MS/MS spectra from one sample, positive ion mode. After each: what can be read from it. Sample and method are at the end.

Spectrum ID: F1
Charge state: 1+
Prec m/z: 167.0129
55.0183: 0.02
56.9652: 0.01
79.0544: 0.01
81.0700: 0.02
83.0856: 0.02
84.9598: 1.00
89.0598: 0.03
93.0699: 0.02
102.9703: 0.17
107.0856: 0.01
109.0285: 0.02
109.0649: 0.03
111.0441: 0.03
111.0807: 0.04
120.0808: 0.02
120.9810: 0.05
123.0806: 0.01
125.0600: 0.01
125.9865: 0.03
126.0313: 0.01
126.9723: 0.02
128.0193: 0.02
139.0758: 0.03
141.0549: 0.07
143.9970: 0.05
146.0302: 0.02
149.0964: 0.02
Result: Likely inorganic or metal-containing ion. Retention 125 s.

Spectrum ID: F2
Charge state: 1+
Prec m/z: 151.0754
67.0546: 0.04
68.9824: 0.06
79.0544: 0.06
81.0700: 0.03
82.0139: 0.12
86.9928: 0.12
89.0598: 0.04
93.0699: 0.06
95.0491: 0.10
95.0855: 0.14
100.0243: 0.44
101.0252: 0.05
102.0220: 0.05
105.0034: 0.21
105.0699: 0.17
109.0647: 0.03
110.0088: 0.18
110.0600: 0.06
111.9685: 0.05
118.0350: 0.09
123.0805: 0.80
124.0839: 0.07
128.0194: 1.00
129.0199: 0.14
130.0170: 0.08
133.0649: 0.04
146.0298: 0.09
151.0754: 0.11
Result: Losses from the precursor: CO to 123.0805, CH2O2 to 105.0699. Composition C9H11O2+; not identified further. Much of the strong signal is not assigned to this ion. Retention 133 s.

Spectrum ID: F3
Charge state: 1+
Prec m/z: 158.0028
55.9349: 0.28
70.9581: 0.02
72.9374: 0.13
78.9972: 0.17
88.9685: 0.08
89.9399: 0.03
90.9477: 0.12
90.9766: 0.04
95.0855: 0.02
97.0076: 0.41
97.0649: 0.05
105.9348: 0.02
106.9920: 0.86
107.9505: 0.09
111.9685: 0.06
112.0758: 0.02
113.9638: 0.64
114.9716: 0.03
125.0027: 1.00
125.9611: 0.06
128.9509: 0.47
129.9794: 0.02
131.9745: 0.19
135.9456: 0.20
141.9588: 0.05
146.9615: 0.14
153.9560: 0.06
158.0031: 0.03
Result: Likely iron adduct ion: FeC5H10O2+. A better scan would help confirm this. Retention 124 s.

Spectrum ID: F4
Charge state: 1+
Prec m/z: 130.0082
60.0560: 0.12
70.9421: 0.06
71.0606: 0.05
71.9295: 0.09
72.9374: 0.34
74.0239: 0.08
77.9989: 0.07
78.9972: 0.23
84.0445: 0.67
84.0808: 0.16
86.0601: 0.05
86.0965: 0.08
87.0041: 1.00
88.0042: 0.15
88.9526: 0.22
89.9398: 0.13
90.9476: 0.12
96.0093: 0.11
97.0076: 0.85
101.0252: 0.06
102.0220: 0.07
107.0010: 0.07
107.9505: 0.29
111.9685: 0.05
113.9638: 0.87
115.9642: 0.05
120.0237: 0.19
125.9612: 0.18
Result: Formula: undetermined. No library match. Retention 122 s.

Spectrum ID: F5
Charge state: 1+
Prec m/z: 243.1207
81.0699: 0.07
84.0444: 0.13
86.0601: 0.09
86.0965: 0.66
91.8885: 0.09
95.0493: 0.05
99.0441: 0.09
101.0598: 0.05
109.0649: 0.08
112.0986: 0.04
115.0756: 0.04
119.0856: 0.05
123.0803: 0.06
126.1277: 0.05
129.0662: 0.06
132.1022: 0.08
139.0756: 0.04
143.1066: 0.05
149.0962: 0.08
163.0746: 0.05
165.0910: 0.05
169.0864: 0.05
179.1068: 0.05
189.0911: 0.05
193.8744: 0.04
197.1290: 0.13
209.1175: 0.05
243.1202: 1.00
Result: By mass alone: 169.0864 C9H13O3+, 143.1066 C8H15O2+, 132.1022 C6H14NO2+, 123.0803 C8H11O+, 86.0965 C5H12N+, 86.0601 C4H8NO+, 84.0444 C4H6NO+, 81.0699 C6H9+. Often a marker: 86.0965 (leucine or isoleucine immonium), 84.0444 (glutamate or glutamine fragment); isomers are possible. Formula: undetermined. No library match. Retention 130 s.

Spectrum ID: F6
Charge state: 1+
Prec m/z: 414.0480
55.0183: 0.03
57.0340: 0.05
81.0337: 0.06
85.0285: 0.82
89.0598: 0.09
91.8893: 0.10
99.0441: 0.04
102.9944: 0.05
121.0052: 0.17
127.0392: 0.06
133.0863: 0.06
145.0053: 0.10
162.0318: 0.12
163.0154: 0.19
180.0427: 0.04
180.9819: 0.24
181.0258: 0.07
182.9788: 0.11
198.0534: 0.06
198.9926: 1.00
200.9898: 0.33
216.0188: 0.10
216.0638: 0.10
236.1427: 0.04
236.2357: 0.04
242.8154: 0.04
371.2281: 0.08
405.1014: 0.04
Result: [M+NH4]+ of C12H19Cl3O8; probably Sucralose, OCC1OC(OC2(CCl)OC(CCl)C(O)C2O)C(O)C(O)C1Cl or a near isomer. Retention 143 s.
Possible structures for C12H19Cl3O8 [M+NH4]+ (probability): 45% Sucralose, OCC1OC(OC2(CCl)OC(CCl)C(O)C2O)C(O)C(O)C1Cl; 8% OCC1OC(CCl)(OC2OC(CCl)C(Cl)C(O)C2O)C(O)C1O; 6% OC1C(CCl)OC(OC2(CCl)OC(CCl)C(O)C2O)C(O)C1O; 5% OCC1(OC2OC(CCl)C(Cl)C(O)C2O)OC(CCl)C(O)C1O; 36% other

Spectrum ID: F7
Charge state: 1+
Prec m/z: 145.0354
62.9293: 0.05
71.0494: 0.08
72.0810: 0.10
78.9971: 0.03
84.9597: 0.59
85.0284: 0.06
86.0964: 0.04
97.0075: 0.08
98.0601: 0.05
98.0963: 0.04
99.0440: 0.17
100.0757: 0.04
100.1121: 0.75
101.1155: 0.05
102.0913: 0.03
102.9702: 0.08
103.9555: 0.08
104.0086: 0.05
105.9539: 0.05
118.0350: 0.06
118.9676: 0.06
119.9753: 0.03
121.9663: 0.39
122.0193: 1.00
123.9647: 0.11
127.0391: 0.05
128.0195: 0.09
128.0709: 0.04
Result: By mass alone: 99.0440 C5H7O2+, 85.0284 C4H5O2+, 71.0494 C4H7O+. Formula: undetermined. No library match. Retention 128 s.

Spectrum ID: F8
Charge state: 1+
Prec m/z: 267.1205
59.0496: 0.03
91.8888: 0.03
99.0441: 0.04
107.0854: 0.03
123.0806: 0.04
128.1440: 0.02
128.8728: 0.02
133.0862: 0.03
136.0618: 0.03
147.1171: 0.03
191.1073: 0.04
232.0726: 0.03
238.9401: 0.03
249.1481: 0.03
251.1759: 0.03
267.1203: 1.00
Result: Likely formula C12H20O5 ([M+Na]+, ion C12H20NaO5+). A better scan would help confirm this. Retention 140 s.

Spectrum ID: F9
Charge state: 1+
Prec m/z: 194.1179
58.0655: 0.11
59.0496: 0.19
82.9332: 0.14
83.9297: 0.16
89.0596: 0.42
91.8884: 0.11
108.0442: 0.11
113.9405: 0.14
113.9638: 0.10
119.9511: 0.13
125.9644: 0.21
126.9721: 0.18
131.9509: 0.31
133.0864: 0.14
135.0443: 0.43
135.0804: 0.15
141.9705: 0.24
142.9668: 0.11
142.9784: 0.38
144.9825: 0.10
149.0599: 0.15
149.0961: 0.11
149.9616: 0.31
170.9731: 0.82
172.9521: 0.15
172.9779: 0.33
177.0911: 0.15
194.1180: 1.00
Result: Losses from the precursor: NH3 to 177.0911, CH3NO to 149.0961, C2H7N to 149.0599, C3H9N to 135.0443. Best ion formula, uncertain: C11H16NO2+. A better scan would help confirm this. Much of the strong signal is not assigned to this ion. Retention 142 s.

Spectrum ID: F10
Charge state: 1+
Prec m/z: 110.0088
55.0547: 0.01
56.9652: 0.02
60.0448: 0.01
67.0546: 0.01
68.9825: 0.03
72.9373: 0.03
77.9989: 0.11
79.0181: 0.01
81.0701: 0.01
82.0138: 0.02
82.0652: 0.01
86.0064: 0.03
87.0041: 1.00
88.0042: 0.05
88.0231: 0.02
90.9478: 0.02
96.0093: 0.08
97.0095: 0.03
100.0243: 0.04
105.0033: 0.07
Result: Likely magnesium adduct ion: MgC3H4NO2+. Retention 142 s.

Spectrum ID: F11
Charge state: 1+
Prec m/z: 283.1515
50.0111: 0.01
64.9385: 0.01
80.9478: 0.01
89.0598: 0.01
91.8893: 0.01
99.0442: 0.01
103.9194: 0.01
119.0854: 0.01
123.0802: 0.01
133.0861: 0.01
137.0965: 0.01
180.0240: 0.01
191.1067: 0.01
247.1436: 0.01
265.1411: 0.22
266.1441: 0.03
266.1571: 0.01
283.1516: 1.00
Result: Losses from the precursor: H2O to 265.1411. Likely formula C13H24O5 ([M+Na]+, ion C13H24NaO5+). Retention 143 s.

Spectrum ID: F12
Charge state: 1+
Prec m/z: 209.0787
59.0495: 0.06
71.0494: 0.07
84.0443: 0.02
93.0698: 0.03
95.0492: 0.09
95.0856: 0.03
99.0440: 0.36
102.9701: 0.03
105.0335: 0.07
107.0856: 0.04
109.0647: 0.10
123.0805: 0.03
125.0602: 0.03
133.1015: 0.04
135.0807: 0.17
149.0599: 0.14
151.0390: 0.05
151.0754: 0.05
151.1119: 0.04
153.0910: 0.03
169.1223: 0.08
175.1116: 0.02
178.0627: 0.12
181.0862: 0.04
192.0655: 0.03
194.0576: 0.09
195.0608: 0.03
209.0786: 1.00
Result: By mass alone: 153.0910 C9H13O2+, 109.0647 C7H9O+, 107.0856 C8H11+, 99.0440 C5H7O2+, 95.0492 C6H7O+, 93.0698 C7H9+, 71.0494 C4H7O+, 59.0495 C3H7O+. Formula: undetermined. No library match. Retention 134 s.

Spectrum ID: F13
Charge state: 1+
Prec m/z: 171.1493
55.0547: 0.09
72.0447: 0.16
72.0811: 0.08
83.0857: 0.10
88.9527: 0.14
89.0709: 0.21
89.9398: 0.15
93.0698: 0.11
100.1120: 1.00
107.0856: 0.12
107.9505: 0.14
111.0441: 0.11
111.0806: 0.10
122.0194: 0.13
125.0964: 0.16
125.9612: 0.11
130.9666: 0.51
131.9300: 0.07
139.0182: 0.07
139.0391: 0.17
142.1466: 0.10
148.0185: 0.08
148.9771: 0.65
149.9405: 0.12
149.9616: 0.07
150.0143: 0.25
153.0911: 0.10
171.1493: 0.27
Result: Likely formula C9H18N2O ([M+H]+, ion C9H19N2O+). Much of the strong signal is not assigned to this ion. Retention 126 s.

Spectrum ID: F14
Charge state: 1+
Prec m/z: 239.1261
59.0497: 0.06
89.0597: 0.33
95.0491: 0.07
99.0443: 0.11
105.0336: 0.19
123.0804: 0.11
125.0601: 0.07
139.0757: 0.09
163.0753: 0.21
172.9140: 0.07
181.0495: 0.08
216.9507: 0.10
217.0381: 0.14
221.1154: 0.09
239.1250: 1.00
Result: Losses from the precursor: H2O to 221.1154. By mass alone: 139.0757 C8H11O2+, 123.0804 C8H11O+, 99.0443 C5H7O2+, 95.0491 C6H7O+, 89.0597 C4H9O2+. Often a marker: 89.0597 (polyethylene glycol unit); isomers are possible. Formula: undetermined. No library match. Retention 128 s.

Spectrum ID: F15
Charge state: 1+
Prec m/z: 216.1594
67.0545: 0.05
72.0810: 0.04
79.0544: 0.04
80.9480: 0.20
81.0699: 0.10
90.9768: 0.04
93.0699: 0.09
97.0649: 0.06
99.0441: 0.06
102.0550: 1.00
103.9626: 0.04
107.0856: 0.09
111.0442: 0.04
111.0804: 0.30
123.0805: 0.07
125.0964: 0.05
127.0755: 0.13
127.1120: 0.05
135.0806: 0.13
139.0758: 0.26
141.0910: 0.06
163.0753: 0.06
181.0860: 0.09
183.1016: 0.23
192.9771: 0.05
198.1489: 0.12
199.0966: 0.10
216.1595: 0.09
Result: Losses from the precursor: H2O to 198.1489. Likely formula C11H21NO3 ([M+H]+, ion C11H22NO3+). Retention 140 s.

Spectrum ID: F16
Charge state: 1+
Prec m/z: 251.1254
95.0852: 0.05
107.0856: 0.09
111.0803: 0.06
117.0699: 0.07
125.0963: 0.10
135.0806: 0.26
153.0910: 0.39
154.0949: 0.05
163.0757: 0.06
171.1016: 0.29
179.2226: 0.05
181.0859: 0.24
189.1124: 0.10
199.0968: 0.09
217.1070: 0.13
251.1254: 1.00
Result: Likely formula C12H20O4 ([M+Na]+, ion C12H20NaO4+). This ion alone may not settle the call. Retention 126 s.

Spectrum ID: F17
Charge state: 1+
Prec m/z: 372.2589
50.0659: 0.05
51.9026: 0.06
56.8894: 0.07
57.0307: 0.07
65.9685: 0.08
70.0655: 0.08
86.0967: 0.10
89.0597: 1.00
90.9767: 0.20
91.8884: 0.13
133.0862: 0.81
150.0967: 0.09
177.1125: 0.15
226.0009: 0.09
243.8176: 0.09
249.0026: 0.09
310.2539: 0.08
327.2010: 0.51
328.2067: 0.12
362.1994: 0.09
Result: Losses from the precursor: C2H7N to 327.2010. Best ion formula, uncertain: C16H38NO8+. Class: Organooxygen compounds. A better scan would help confirm this. Retention 135 s.
Possible structures for C16H34O8 [M+NH4]+ (probability): 30% CCOCCOCCOCCOCCOCCOCCOCCO; 70% other

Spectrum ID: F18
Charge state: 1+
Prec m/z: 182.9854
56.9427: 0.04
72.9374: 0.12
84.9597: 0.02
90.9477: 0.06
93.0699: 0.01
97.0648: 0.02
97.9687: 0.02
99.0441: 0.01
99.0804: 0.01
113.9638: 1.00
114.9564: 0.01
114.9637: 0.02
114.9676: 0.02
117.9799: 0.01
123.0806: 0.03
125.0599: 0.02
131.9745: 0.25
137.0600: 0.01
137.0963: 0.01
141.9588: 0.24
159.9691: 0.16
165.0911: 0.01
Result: Likely inorganic or metal-containing ion. Retention 136 s.

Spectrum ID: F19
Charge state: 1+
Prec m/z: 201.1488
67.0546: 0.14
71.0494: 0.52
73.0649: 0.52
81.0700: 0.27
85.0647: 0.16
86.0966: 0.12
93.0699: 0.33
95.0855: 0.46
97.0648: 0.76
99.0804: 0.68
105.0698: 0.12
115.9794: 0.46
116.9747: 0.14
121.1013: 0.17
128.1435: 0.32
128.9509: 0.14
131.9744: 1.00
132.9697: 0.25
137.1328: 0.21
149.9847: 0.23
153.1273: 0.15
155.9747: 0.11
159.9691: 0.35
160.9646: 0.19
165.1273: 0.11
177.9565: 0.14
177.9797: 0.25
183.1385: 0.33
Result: Losses from the precursor: H2O to 183.1385, 2 H2O to 165.1273, CH2O2 + H2O to 137.1328. By mass alone: 137.1328 C10H17+, 128.1435 C8H18N+, 99.0804 C6H11O+, 97.0648 C6H9O+, 95.0855 C7H11+, 81.0700 C6H9+, 73.0649 C4H9O+, 71.0494 C4H7O+. Formula: undetermined. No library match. Retention 138 s.

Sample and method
Sample origin: Homo sapiens
Instrument: Q Exactive
Method: positive mode, Q Exactive
Material: stool
Clinical group: schizophrenia
Project: Schizophrenia and aging study
Accession: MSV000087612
